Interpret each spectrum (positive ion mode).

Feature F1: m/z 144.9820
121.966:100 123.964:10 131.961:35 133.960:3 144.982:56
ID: Likely inorganic or metal-containing ion. Confidence 0.80. RT = 14.4 min

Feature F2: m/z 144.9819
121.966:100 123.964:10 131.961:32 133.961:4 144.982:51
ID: Likely inorganic or metal-containing ion. Confidence 0.80. RT = 14.5 min

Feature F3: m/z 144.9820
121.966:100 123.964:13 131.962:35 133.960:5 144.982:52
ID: Likely inorganic or metal-containing ion. Confidence 0.80. RT = 14.5 min

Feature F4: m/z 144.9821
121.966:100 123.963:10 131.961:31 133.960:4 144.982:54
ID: Likely inorganic or metal-containing ion. Confidence 0.80. RT = 14.5 min

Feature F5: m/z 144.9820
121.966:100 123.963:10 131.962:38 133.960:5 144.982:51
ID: Likely inorganic or metal-containing ion. Confidence 0.80. RT = 14.5 min

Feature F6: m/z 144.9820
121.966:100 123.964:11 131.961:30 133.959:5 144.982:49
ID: Likely inorganic or metal-containing ion. Confidence 0.80. RT = 14.5 min

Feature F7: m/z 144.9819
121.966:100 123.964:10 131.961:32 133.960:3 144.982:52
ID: Likely inorganic or metal-containing ion. Confidence 0.80. RT = 14.5 min

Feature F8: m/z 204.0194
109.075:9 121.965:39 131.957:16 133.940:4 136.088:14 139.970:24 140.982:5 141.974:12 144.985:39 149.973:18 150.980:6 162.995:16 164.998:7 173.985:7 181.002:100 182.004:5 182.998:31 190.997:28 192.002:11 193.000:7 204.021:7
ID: Reads as iron adduct ion (FeC5H12N2O3+). Confidence 0.84. RT = 14.6 min

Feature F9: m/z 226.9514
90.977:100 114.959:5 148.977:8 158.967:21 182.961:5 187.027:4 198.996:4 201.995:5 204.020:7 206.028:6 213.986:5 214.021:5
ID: Reads as salt cluster ion (C3HO4F3Na3+). A better scan would help confirm this. Confidence 0.95. RT = 14.6 min

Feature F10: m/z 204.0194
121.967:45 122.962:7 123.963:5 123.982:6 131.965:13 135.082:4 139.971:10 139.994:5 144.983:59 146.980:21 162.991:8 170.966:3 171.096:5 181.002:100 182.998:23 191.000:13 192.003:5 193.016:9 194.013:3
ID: Reads as iron adduct ion (FeC5H12N2O3+). Confidence 0.84. RT = 14.6 min

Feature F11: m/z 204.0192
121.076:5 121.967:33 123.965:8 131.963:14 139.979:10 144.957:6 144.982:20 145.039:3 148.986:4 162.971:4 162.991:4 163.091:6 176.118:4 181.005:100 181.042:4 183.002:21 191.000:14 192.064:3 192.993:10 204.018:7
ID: Reads as iron adduct ion (FeC5H12N2O3+). Confidence 0.84. RT = 14.6 min

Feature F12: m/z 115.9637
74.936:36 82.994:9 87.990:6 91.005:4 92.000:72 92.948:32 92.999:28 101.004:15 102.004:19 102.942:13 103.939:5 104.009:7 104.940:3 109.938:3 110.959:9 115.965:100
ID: Likely inorganic or metal-containing ion. A better scan would help confirm this. Confidence 0.77. RT = 14.7 min

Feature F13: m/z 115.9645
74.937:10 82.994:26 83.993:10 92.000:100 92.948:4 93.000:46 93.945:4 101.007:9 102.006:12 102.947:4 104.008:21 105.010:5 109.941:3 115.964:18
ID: Likely inorganic or metal-containing ion. A better scan would help confirm this. Confidence 0.77. RT = 14.7 min

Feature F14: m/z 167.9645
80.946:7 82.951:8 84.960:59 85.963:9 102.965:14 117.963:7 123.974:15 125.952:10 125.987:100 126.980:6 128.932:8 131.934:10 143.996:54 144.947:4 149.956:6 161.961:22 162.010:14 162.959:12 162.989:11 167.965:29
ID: Likely inorganic or metal-containing ion. Confidence 0.80. RT = 14.7 min

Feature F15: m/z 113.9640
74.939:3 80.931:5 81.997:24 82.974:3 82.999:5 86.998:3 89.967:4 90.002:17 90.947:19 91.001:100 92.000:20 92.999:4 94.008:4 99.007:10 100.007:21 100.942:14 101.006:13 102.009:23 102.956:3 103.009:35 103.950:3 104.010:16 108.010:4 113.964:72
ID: Reads as iron adduct ion (FeC2H4NO+). A better scan would help confirm this. Confidence 0.94. RT = 14.7 min

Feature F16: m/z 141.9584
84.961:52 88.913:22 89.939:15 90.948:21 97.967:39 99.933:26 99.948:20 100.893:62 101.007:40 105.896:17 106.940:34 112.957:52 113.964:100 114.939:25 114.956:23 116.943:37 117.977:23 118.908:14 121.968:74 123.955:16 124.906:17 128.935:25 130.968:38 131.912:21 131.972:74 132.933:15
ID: Likely inorganic or metal-containing ion. A better scan would help confirm this. Confidence 0.78. RT = 14.7 min

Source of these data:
Acquired on: maXis 4G
Sample: run type: blank
Title: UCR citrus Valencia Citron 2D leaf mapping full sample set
